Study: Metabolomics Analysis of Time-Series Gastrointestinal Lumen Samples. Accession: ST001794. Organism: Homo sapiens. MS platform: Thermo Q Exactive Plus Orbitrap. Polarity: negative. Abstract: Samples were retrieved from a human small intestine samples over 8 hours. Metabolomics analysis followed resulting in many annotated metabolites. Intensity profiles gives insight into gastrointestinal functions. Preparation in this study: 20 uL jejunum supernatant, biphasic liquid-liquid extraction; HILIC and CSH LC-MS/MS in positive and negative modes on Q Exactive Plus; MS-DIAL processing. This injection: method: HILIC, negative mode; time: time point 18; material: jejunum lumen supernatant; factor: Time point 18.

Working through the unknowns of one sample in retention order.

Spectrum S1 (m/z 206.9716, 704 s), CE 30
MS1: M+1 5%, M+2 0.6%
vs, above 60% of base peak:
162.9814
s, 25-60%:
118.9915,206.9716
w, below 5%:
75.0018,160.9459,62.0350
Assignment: Likely formula C4HF5O4 ([M-H]-, ion C4F5O4-). A better scan would help confirm this. Confidence 0.70.
Annotated peaks: 206.9716 = precursor; 162.9814 = C3F5O2-; 118.9915 = C2F5-

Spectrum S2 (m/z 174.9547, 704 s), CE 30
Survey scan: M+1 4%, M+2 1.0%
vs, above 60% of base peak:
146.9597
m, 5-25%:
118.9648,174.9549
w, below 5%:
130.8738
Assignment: Probably not a sample metabolite as such: calcium adduct ion, CaC3H3O6-. Confidence 0.89.

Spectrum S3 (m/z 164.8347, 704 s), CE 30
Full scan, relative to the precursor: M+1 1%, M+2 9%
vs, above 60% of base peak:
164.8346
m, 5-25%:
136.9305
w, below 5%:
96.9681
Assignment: Likely inorganic or metal-containing ion. A better scan would help confirm this. Confidence 0.78.

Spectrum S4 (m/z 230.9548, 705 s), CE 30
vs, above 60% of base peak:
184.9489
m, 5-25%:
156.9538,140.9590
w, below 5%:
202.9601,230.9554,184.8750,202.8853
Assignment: Likely inorganic or metal-containing ion. Confidence 0.80.

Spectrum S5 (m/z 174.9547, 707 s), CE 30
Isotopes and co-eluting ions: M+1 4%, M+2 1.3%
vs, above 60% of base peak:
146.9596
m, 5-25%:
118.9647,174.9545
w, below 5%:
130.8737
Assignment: Probably not a sample metabolite as such: calcium adduct ion, CaC3H3O6-. Confidence 0.89.

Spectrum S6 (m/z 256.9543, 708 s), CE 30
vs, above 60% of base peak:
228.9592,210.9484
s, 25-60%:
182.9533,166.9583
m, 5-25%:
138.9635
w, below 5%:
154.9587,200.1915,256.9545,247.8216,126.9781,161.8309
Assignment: Likely inorganic or metal-containing ion. Confidence 0.80.

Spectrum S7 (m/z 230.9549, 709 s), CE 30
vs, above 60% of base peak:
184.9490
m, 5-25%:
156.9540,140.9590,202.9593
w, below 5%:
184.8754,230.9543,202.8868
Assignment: Likely inorganic or metal-containing ion. Confidence 0.80.

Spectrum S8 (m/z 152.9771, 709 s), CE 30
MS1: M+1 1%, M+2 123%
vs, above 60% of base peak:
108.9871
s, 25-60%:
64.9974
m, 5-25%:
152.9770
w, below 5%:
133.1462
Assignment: Likely inorganic or metal-containing ion. A better scan would help confirm this. Confidence 0.77.

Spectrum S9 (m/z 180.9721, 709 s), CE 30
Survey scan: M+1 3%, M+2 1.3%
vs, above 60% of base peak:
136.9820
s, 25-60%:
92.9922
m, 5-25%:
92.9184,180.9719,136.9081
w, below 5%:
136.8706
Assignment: Likely inorganic or metal-containing ion. Confidence 0.80.

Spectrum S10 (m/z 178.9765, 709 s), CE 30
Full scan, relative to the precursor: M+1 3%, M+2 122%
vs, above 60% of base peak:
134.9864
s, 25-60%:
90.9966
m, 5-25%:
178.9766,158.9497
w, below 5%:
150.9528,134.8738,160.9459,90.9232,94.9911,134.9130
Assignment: Likely inorganic or metal-containing ion. Confidence 0.80.

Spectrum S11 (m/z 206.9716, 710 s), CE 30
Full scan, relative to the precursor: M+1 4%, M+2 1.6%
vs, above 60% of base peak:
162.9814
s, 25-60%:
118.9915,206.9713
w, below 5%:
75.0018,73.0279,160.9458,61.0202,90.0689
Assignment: Likely formula C4HF5O4 ([M-H]-, ion C4F5O4-). A better scan would help confirm this. Confidence 0.70.
Annotated peaks: 206.9713 = precursor; 162.9814 = C3F5O2-; 118.9915 = C2F5-

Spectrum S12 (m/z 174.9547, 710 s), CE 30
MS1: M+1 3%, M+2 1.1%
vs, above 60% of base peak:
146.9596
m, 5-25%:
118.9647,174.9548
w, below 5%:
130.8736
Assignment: Probably not a sample metabolite as such: calcium adduct ion, CaC3H3O6-. Confidence 0.89.

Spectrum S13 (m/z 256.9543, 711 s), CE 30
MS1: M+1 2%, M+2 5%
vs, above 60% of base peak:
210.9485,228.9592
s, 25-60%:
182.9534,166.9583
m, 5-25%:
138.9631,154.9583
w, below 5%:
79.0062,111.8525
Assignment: Likely inorganic or metal-containing ion. Confidence 0.80.

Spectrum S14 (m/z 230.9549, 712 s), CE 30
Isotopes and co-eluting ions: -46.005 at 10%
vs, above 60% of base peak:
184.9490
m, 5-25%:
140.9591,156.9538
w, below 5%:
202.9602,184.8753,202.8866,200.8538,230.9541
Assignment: Likely inorganic or metal-containing ion. Confidence 0.80.

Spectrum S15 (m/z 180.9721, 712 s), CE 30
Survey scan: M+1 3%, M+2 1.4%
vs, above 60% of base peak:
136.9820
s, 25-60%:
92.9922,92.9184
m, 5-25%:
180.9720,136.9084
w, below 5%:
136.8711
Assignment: Likely inorganic or metal-containing ion. Confidence 0.80.

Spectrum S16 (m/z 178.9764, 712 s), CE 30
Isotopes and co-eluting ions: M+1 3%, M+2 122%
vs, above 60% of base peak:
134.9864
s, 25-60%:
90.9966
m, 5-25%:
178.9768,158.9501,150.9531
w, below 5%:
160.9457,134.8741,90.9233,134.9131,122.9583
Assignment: Likely inorganic or metal-containing ion. Confidence 0.80.
